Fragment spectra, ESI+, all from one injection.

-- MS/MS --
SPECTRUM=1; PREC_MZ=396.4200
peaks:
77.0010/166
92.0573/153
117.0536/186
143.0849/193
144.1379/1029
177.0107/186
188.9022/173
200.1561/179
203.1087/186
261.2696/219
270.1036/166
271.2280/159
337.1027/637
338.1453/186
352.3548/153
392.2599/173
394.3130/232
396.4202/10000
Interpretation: Best ion formula, uncertain: C26H54NO+. A better scan would help confirm this. It comes off at 9.4 min.

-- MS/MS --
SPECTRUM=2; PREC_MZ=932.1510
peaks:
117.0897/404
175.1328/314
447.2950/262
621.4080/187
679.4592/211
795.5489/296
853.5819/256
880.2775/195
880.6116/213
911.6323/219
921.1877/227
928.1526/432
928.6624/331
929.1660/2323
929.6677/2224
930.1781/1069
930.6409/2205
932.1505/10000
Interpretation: Unassigned. It comes off at 9.5 min.

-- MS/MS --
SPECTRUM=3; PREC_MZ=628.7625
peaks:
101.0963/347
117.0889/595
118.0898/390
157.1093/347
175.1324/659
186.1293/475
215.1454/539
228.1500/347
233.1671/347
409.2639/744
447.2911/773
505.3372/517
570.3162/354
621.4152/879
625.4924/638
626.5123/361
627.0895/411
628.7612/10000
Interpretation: Reads as inorganic or metal-containing ion. A better scan would help confirm this. It comes off at 9.5 min.

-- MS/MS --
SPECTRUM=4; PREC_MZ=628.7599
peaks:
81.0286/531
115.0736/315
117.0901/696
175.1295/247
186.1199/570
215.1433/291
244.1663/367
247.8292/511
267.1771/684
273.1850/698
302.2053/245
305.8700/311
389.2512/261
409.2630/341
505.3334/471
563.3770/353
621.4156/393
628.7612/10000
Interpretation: Reads as inorganic or metal-containing ion. A better scan would help confirm this. It comes off at 9.5 min.

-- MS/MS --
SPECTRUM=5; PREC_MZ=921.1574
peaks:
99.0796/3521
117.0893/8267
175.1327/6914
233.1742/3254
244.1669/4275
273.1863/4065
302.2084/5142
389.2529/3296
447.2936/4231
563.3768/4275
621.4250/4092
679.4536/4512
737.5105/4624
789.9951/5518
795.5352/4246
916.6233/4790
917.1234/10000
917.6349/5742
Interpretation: Not annotated. It comes off at 9.5 min.

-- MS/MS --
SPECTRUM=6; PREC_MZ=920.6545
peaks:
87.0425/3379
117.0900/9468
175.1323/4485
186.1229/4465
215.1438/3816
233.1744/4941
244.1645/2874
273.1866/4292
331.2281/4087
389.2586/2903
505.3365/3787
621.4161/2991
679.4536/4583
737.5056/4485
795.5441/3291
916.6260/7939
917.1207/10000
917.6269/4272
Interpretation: Fragments with one fitting formula: 87.0425 C4H7O2+. It comes off at 9.5 min.

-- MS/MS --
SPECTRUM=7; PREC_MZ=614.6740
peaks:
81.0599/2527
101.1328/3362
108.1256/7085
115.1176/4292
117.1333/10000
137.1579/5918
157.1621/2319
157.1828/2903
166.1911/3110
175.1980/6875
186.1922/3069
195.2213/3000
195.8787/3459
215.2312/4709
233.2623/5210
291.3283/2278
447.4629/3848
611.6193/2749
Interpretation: Fragments with one fitting formula: 101.1328 C7H17+. It comes off at 9.6 min.

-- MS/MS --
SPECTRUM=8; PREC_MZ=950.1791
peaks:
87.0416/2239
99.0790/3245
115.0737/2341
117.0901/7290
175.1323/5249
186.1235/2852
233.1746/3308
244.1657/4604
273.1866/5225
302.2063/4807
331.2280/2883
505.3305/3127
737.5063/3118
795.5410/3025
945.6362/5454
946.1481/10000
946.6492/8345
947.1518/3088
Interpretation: No confident match or formula. It comes off at 9.8 min.

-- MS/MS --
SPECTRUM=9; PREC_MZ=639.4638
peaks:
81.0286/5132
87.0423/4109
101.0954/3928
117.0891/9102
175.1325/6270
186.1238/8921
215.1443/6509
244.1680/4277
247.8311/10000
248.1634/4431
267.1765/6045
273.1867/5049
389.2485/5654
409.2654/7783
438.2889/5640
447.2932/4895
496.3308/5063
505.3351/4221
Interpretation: Unassigned. It comes off at 9.8 min.

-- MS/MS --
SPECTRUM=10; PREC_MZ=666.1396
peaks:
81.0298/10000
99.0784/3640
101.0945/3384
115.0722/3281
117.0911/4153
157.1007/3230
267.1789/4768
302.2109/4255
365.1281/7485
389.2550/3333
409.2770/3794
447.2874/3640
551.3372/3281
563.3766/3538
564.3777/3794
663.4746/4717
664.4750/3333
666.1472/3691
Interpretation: Reads as inorganic or metal-containing ion. A better scan would help confirm this. It comes off at 9.9 min.

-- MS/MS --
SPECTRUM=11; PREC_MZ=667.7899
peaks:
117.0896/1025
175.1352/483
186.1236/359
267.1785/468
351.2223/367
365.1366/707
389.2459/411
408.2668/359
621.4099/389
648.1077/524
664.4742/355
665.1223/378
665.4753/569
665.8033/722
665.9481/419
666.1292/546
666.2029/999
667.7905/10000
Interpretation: Reads as inorganic or metal-containing ion. A better scan would help confirm this. It comes off at 9.9 min.

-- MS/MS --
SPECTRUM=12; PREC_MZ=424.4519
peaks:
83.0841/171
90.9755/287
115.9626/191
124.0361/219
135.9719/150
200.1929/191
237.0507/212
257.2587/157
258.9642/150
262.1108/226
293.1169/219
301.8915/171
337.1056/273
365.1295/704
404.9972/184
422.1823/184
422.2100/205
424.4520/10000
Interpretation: Best ion formula, uncertain: C28H58NO+. A better scan would help confirm this. It comes off at 9.9 min.

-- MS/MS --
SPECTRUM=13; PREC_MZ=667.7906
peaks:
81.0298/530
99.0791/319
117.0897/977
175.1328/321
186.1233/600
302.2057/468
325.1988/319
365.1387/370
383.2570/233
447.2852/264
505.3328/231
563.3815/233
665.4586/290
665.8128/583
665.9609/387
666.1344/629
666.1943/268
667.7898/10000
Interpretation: Reads as inorganic or metal-containing ion. A better scan would help confirm this. It comes off at 9.9 min.

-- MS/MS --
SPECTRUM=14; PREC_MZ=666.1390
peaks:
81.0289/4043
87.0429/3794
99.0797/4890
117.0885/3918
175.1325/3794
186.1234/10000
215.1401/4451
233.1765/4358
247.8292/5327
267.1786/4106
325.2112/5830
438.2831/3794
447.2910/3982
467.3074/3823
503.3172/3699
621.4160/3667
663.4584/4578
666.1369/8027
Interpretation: Reads as inorganic or metal-containing ion. A better scan would help confirm this. It comes off at 9.9 min.

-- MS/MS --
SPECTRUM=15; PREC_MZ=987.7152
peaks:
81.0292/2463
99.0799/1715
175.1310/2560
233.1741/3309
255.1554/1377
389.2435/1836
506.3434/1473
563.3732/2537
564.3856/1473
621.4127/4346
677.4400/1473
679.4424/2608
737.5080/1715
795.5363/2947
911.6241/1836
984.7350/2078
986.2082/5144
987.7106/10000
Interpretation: Best ion formula, uncertain: C57H100N2O9P+. It comes off at 9.9 min.
Peaks:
  99.0799 C6H11O+
  175.1310 C9H19O3+
  233.1741 C12H25O4+
  506.3434 C29H48NO6+
  563.3732 C36H51O5+
  677.4400 C38H64NO7P+•
  679.4424 C37H64N2O7P+
  987.7106 C57H100N2O9P+ (precursor)

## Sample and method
Organism or sample type: Homo sapiens
Instrument: maXis
Material: feces
Project: Danone fermentation study
Keywords: fecal, fermentation, fermented foods
Repository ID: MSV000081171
